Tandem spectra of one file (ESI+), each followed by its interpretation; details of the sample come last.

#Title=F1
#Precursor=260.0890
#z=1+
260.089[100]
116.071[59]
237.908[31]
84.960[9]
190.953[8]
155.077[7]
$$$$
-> Ion formula probably C12H15NNaO4+. Estimated probability 0.52. Eluted at 184 s.
Peak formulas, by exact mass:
m/z 260.089 C12H15NNaO4+ precursor
m/z 116.071 C5H10NO2+ (C7H5NaO2 lost)

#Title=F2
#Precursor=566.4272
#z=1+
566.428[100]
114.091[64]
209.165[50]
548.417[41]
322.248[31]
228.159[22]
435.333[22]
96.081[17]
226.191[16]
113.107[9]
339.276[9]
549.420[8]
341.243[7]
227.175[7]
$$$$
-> Tentatively O=C1CCCCCNC(=O)CCCCCNC(=O)CCCCCNC(=O)CCCCCNC(=O)CCCCCN1 (C30H55N5O5, [M+H]+). Estimated probability 0.58. Eluted at 194 s.
Ranked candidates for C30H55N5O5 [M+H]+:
O=C1CCCCCNC(=O)CCCCCNC(=O)CCCCCNC(=O)CCCCCNC(=O)CCCCCN1: 58%
something else: 42%
Peak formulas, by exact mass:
m/z 566.428 C30H56N5O5+ precursor
m/z 548.417 C30H54N5O4+ (H2O lost)
m/z 435.333 C24H43N4O3+ (C6H13NO2 lost)
m/z 341.243 C18H33N2O4+
m/z 339.276 C18H35N4O2+
m/z 322.248 C18H32N3O2+
m/z 228.159 C12H22NO3+
m/z 227.175 C12H23N2O2+
m/z 226.191 C12H24N3O+
m/z 209.165 C12H21N2O+
m/z 114.091 C6H12NO+
m/z 113.107 C6H13N2+
m/z 96.081 C6H10N+

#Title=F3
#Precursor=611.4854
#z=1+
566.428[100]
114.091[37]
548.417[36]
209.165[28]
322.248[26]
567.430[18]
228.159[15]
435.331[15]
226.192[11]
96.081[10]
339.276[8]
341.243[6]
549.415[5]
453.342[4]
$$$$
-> Losses from the precursor: C2H7N to 566.428. No formula scored well. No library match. Eluted at 195 s.

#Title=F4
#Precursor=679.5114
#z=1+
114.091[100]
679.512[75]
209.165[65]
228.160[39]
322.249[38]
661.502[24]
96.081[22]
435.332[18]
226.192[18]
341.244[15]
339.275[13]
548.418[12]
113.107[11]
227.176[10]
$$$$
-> Losses from the precursor: H2O to 661.502. Formula candidates: C35H71N2O10+ 0.57. If right, neutral C35H70N2O10, [M+H]+. If C35H71N2O10+: fragments: 661.502 C35H69N2O9+, 435.332 C23H47O7+, 341.244 C18H33N2O4+, 228.160 C12H22NO3+, 227.176 C12H23N2O2+, 209.165 C12H21N2O+, 114.091 C6H12NO+, 113.107 C6H13N2+, 96.081 C6H10N+. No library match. Eluted at 205 s.

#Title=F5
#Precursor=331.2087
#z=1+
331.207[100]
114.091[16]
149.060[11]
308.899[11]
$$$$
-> The ion is C15H32NaO6+. Another ion of the same compound would help confirm this. Eluted at 206 s.

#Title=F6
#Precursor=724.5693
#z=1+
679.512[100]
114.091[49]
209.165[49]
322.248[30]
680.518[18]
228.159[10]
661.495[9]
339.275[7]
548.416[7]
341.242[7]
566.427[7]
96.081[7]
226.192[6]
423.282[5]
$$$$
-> Losses from the precursor: C2H7N to 679.512. No formula scored well. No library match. Eluted at 207 s.

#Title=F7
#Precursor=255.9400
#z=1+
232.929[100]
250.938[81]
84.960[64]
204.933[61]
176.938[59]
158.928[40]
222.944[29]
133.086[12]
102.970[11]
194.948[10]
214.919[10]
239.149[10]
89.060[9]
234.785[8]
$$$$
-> Likely inorganic or metal-containing ion. Estimated probability 0.80. Eluted at 240 s.

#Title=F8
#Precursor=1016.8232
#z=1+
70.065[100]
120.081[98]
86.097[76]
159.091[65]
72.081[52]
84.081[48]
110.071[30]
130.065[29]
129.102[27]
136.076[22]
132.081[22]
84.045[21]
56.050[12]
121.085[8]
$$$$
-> No formula scored well. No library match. Eluted at 307 s.

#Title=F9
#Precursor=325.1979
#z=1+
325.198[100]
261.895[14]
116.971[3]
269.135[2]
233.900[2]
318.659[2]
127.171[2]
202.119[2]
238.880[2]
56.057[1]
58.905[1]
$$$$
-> The ion is C16H30NaO5+. Another ion of the same compound would help confirm this. Eluted at 422 s.

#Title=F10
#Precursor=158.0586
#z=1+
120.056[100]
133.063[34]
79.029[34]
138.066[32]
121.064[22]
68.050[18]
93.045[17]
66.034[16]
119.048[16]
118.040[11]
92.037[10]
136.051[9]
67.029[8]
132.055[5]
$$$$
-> No formula scored well. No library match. Eluted at 699 s.

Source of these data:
Organism or sample type: Homo sapiens
Mass spectrometer: Q Exactive
Study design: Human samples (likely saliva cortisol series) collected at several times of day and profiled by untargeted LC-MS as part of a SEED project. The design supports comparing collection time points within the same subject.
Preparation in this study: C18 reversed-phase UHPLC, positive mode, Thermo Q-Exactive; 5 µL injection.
Time: 16:00
Method: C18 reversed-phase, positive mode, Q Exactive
Project: SEED - - part 1 Jan 2018
Repository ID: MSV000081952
